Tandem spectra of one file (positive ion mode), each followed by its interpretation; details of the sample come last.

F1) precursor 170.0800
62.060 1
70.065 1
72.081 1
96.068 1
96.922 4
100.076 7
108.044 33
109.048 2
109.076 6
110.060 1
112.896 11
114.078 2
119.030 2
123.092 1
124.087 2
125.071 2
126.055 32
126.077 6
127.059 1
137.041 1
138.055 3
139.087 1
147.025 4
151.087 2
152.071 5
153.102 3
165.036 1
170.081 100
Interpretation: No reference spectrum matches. No confident formula. Small ions: 152.071 C8H10NO2+, 138.055 C7H8NO2+, 126.055 C6H8NO2+, 125.071 C6H9N2O+, 109.076 C6H9N2+, 108.044 C6H6NO+, 100.076 C5H10NO+. RT 0.3 min.

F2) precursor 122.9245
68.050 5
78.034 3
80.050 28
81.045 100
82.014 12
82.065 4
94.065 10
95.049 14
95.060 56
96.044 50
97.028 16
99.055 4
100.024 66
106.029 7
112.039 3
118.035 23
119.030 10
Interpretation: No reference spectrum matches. No confident formula. RT 0.3 min.

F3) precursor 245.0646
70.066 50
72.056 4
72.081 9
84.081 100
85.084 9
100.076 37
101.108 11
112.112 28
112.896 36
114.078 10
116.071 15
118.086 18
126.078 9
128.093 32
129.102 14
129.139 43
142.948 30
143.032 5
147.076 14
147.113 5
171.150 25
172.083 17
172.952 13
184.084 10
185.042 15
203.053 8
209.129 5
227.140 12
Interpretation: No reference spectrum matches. No confident formula. Precursor loses C2H4O2 to 185.042. Small ions: 70.066 C4H8N+. RT 0.3 min.

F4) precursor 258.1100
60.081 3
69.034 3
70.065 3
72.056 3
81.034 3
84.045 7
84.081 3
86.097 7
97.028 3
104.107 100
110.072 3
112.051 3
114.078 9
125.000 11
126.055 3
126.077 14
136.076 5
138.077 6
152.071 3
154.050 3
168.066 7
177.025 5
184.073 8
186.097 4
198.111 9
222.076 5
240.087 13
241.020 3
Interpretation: Best ion formula, uncertain: C8H21NO6P+. Class: Glycerophospholipids. RT 0.3 min.
Fragment ions: 184.073: C5H15NO4P+ (C3H6O2 lost); 168.066: C8H10NO3+ (H11O3P lost); 136.076: C8H10NO+; 125.000: C2H6O4P+; 104.107: C5H14NO+; 86.097: C5H12N+; 84.045: C4H6NO+

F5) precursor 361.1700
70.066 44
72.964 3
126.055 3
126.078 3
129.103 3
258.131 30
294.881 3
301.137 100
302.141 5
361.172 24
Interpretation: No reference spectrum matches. Tentative formulas, best first: C18H25N4O2S+, score 0.18. Small ions: 70.066 C4H8N+. RT 0.7 min.

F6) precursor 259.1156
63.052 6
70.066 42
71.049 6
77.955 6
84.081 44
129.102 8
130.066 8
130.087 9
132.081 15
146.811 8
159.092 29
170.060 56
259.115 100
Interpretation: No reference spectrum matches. No confident formula. Small ions: 159.092 C10H11N2+, 132.081 C9H10N+, 130.087 C6H12NO2+, 130.066 C9H8N+, 129.102 C6H13N2O+, 84.081 C5H10N+, 71.049 C4H7O+, 70.066 C4H8N+. RT 0.7 min.

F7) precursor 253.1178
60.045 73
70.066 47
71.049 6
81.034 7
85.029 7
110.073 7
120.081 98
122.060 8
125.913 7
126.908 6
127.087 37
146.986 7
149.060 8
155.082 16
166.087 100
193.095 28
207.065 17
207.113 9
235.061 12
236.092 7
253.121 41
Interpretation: [M+H]+ of C12H16N2O4; probably Ser-phe, NC(CO)C(=O)NC(Cc1ccccc1)C(=O)O or a near isomer. Class: Carboxylic acids and derivatives. RT 0.8 min.
Chance of each structure for C12H16N2O4 [M+H]+: Ser-phe, NC(CO)C(=O)NC(Cc1ccccc1)C(=O)O, p=0.88; something else, p=0.12
Fragment ions: 253.121: precursor; 236.092: C12H14NO4+ (NH3 lost); 207.113: C11H15N2O2+ (CH2O2 lost); 207.065: C11H11O4+ (CH6N2 lost); 166.087: C9H12NO2+ (C3H5NO2 lost); 155.082: C7H11N2O2+ (C5H6O2 lost); 149.060: C9H9O2+; 127.087: C6H11N2O+; 122.060: C7H8NO+; 120.081: C8H10N+; 85.029: C4H5O2+; 81.034: C5H5O+; 71.049: C4H7O+; 70.066: C4H8N+; 60.045: C2H6NO+

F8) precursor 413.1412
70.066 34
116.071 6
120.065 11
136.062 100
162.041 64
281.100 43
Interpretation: [M+H]+ of C15H20N6O8, probably N6-Threonylcarbamoyladenosine, CC(O)C(NC(=O)Nc1ncnc2c1ncn2C1OC(CO)C(O)C1O)C(=O)O. Class: Purine nucleosides. RT 2.0 min.
Chance of each structure for C15H20N6O8 [M+H]+: N6-Threonylcarbamoyladenosine, CC(O)C(NC(=O)Nc1ncnc2c1ncn2C1OC(CO)C(O)C1O)C(=O)O, p=0.75; something else, p=0.25
Fragment ions: 281.100: C10H13N6O4+; 136.062: C5H6N5+ protonated adenine; 120.065: C4H10NO3+; 116.071: C5H10NO2+; 70.066: C4H8N+

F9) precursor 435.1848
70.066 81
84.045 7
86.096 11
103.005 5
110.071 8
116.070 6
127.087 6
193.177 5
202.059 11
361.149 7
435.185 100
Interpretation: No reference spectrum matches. No confident formula. Small ions: 127.087 C6H11N2O+, 110.071 C5H8N3+, 86.096 C5H12N+, 84.045 C4H6NO+, 70.066 C4H8N+. RT 2.3 min.

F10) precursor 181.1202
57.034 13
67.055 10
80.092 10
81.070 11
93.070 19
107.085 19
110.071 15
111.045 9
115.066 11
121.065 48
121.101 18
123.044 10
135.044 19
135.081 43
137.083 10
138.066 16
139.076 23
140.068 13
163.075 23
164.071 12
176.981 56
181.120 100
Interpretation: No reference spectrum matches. No confident formula. Small ions: 138.066 C6H8N3O+, 135.081 C9H11O+, 121.101 C9H13+, 121.065 C8H9O+, 110.071 C5H8N3+, 107.085 C8H11+, 57.034 C3H5O+. RT 2.7 min.

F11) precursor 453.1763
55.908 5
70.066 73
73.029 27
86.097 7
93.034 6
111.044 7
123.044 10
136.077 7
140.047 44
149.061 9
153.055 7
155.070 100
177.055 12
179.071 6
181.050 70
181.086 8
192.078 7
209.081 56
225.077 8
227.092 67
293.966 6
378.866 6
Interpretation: Possibly a dimer of the ion at 227.092. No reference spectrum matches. No confident formula. Small ions: 155.070 C8H11O3+, 153.055 C8H9O3+, 123.044 C7H7O2+, 111.044 C6H7O2+, 93.034 C6H5O+, 86.097 C5H12N+, 73.029 C3H5O2+, 70.066 C4H8N+. RT 2.9 min.

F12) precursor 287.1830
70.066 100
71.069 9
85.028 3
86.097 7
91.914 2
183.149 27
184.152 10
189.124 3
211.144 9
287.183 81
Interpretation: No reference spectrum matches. No confident formula. Small ions: 86.097 C5H12N+, 70.066 C4H8N+. RT 3.5 min.

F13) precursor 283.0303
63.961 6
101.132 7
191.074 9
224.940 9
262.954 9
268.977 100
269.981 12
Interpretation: Reads as inorganic or metal-containing ion. RT 3.8 min.

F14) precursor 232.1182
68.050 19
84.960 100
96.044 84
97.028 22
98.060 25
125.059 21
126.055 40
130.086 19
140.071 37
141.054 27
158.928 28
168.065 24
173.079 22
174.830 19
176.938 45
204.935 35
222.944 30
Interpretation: Best ion formula, uncertain: C10H18NO5+. RT 4.2 min.
Fragment ions: 168.065: C8H10NO3+ (C2H8O2 lost); 141.054: C7H9O3+ (C3H9NO2 lost); 140.071: C7H10NO2+ (C3H8O3 lost); 130.086: C6H12NO2+; 126.055: C6H8NO2+; 125.059: C7H9O2+; 98.060: C5H8NO+; 97.028: C5H5O2+; 96.044: C5H6NO+; 68.050: C4H6N+

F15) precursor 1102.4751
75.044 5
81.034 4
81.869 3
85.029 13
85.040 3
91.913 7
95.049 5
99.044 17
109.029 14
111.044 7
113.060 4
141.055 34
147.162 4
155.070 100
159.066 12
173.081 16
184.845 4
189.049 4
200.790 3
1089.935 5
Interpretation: Ion C44H80NO30+, likely [2M+NH4]+ of C22H38O15; structure open. This ion alone may not settle the call. RT 4.5 min.
Fragment ions: 173.081: C8H13O4+; 159.066: C7H11O4+; 155.070: C8H11O3+; 141.055: C7H9O3+; 113.060: C6H9O2+; 111.044: C6H7O2+; 109.029: C6H5O2+; 99.044: C5H7O2+; 95.049: C6H7O+; 85.029: C4H5O2+; 81.034: C5H5O+; 75.044: C3H7O2+

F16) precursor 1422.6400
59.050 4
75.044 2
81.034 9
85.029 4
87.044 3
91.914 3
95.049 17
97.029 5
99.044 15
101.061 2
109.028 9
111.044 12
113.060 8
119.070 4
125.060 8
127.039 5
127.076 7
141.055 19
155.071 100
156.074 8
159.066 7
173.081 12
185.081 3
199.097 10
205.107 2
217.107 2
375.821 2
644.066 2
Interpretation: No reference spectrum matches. No confident formula. Small ions: 173.081 C8H13O4+, 159.066 C7H11O4+, 155.071 C8H11O3+, 141.055 C7H9O3+, 127.076 C7H11O2+, 125.060 C7H9O2+, 113.060 C6H9O2+, 111.044 C6H7O2+, 109.028 C6H5O2+, 99.044 C5H7O2+, 95.049 C6H7O+, 81.034 C5H5O+. RT 5.2 min.

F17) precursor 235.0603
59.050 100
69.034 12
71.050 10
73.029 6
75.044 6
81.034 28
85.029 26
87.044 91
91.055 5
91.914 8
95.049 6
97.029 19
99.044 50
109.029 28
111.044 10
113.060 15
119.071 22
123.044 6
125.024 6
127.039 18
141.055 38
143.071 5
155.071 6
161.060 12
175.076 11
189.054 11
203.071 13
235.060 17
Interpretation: Best ion formula, uncertain: C12H11O5+. RT 5.4 min.
Fragment ions: 235.060: precursor; 189.054: C11H9O3+ (CH2O2 lost); 161.060: C10H9O2+ (C2H2O3 lost); 127.039: C6H7O3+; 125.024: C6H5O3+; 123.044: C7H7O2+; 111.044: C6H7O2+; 109.029: C6H5O2+; 99.044: C5H7O2+; 97.029: C5H5O2+; 95.049: C6H7O+; 91.055: C7H7+; 87.044: C4H7O2+; 85.029: C4H5O2+; 81.034: C5H5O+; 73.029: C3H5O2+; 71.050: C4H7O+; 69.034: C4H5O+

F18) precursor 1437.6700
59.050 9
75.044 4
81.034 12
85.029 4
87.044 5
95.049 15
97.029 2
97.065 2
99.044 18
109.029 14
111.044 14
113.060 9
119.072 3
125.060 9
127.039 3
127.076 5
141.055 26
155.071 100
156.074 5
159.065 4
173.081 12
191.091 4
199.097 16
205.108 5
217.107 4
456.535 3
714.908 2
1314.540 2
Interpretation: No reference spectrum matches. No confident formula. Small ions: 173.081 C8H13O4+, 155.071 C8H11O3+, 141.055 C7H9O3+, 125.060 C7H9O2+, 113.060 C6H9O2+, 111.044 C6H7O2+, 109.029 C6H5O2+, 99.044 C5H7O2+, 95.049 C6H7O+, 87.044 C4H7O2+, 81.034 C5H5O+, 59.050 C3H7O+. RT 5.5 min.

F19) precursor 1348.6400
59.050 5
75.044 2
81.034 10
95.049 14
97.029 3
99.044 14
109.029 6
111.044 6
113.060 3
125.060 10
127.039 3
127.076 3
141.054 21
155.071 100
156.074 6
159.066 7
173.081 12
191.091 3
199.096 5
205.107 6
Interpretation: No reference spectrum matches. No confident formula. Small ions: 159.066 C7H11O4+, 155.071 C8H11O3+, 141.054 C7H9O3+, 125.060 C7H9O2+, 111.044 C6H7O2+, 109.029 C6H5O2+, 99.044 C5H7O2+, 95.049 C6H7O+, 81.034 C5H5O+, 59.050 C3H7O+. RT 5.8 min.

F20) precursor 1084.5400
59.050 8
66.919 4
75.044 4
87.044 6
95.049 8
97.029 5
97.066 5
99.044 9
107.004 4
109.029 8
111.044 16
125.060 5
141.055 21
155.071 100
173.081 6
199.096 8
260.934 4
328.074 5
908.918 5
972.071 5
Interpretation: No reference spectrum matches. No confident formula. Small ions: 173.081 C8H13O4+, 155.071 C8H11O3+, 141.055 C7H9O3+, 111.044 C6H7O2+, 109.029 C6H5O2+, 99.044 C5H7O2+, 97.066 C6H9O+, 95.049 C6H7O+, 87.044 C4H7O2+, 59.050 C3H7O+. RT 5.8 min.

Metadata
Sample origin: Homo sapiens
MS platform: Q Exactive
Time: 10:00 h
Material: saliva
Extract: 80% methanol
Data set: SEED - Saliva Dataset
Accession: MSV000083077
